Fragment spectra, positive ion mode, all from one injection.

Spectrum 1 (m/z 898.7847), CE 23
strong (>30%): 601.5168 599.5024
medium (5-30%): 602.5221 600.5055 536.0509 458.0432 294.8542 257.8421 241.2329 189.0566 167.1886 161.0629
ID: Ion formula C57H104NO6+; adduct and structure open. Elutes at 20.1 min.

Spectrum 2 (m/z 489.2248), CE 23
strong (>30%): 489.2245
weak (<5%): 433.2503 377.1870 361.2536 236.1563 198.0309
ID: Tentative composition C28H34NaO6+. Elutes at 21.1 min.

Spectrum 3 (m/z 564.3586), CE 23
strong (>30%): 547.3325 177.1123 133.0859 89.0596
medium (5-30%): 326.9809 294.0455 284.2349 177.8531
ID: Likely dodecaethylene glycol, OCCOCCOCCOCCOCCOCCOCCOCCOCCOCCOCCOCCO (C24H50O13, [M+NH4]+). Likely class: Organooxygen compounds. (p = 0.70) The spectrum may be mixed. Elutes at 21.9 min.
Peak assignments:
  89.0596 = C4H9O2+
  133.0859 = C6H13O3+
  177.1123 = C8H17O4+
  547.3325 = C24H51O13+ (loss of NH3)
Possible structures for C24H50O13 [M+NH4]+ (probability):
  dodecaethylene glycol, OCCOCCOCCOCCOCCOCCOCCOCCOCCOCCOCCOCCO 70%
  something else 30%

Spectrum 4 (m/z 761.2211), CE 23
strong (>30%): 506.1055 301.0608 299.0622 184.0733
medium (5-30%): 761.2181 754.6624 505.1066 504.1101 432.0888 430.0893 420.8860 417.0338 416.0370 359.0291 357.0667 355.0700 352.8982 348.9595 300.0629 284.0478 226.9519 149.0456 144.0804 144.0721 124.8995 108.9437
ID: No confident formula. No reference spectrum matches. The spectrum may be mixed. Elutes at 21.9 min.

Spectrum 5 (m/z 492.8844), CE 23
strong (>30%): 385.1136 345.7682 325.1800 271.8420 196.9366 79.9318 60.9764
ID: Likely inorganic or metal-containing ion. (p = 0.65) The spectrum may be mixed. Elutes at 22.1 min.

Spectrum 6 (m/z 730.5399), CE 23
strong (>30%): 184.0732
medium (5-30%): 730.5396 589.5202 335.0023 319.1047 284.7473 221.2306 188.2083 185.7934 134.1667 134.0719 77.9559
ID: Tentative composition C40H77NO8P+. This scan alone may not settle the call. (p = 0.81). Elutes at 22.6 min.
Peak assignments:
  134.0719 = C9H10O+•
  184.0732 = C5H15NO4P+
  589.5202 = C38H69O4+ (loss of C2H8NO4P)
  730.5396 = C40H77NO8P+ precursor

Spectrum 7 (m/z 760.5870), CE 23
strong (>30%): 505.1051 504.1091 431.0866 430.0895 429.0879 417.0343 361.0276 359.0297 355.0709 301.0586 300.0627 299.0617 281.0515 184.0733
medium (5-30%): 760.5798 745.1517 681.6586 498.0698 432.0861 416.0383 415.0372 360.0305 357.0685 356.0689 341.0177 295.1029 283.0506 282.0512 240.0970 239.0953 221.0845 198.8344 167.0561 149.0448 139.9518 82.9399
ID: No confident formula. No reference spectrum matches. The spectrum may be mixed. Elutes at 23.2 min.

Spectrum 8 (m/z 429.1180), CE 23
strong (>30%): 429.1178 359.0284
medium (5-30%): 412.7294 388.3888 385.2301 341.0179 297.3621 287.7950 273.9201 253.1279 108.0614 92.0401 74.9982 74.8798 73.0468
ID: Likely siloxane background ion. (p = 0.95) The spectrum may be mixed. Elutes at 23.4 min.

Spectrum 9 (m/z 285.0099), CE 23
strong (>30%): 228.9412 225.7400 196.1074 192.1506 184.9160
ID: Likely inorganic or metal-containing ion. (p = 0.65) The spectrum may be mixed. Elutes at 23.6 min.

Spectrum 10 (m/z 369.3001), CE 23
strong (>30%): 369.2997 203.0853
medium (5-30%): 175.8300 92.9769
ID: Tentative composition C22H41O4+. Elutes at 24.2 min.

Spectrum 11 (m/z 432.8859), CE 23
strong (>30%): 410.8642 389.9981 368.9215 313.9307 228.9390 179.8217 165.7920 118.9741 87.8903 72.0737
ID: Likely inorganic or metal-containing ion. (p = 0.65). Elutes at 24.4 min.

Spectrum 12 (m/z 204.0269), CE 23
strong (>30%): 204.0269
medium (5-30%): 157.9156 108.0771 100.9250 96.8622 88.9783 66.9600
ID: Likely inorganic or metal-containing ion. (p = 0.65) The spectrum may be mixed. Elutes at 24.5 min.

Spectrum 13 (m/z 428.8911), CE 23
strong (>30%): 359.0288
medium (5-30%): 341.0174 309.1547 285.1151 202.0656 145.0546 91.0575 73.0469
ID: Likely siloxane background ion. (p = 0.95) The spectrum may be mixed. Elutes at 24.9 min.

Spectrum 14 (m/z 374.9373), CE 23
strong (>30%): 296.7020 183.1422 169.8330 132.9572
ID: Likely inorganic or metal-containing ion. (p = 0.65). Elutes at 26.2 min.

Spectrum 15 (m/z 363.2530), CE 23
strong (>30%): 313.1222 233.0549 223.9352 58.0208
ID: Tentative composition C22H35O4+. The spectrum may be mixed. Elutes at 27.2 min.

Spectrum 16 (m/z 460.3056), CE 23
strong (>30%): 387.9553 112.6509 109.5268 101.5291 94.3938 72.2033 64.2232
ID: Tentative composition C27H42NO5+. Another ion of the same compound would help confirm this. Much of the strong signal is not assigned to this ion. Elutes at 27.5 min.

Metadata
Sample origin: Homo sapiens
MS platform: Thermo Orbitrap Exploris 240
Treatment: HCMV infection (TB40/E-GFP)
Material: cultured fibroblast cells
Time: 48 hours post infection
Strain: HFF-hTERT fibroblasts
This injection: chromatography: Reversed phase; Phenomenex Kinetex C18 (100 x 2.1mm,2.6um)
Project: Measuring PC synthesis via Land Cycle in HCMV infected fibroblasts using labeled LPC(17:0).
